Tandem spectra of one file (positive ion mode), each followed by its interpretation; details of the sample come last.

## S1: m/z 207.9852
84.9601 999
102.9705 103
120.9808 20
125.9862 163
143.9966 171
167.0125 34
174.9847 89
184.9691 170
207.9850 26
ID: Reads as inorganic or metal-containing ion. Confidence 0.80. Elutes at 12.4 min.

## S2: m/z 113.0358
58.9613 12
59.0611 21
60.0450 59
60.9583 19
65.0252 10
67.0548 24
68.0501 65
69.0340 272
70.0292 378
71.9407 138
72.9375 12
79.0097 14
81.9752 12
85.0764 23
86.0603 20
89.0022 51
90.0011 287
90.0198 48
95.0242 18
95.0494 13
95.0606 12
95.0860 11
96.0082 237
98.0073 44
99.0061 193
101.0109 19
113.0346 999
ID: C4H5N2O2+; most likely C4H4N2O2 as [M+H]+. No structure assigned. Elutes at 12.4 min.

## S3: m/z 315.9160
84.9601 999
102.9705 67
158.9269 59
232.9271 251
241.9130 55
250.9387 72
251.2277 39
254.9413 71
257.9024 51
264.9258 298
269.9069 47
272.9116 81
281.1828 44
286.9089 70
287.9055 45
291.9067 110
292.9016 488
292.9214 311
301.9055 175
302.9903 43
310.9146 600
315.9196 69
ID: Reads as inorganic or metal-containing ion. Confidence 0.80. Elutes at 12.4 min.

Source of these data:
Acquired on: Q Exactive Plus
Setting: city: Oklahoma City
State: OK
Extract: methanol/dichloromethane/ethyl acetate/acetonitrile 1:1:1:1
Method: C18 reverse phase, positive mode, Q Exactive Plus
Material: backyard soil
Dataset: Universtiy of Oklahoma USA soils 2019
Keywords: soil, citizen science
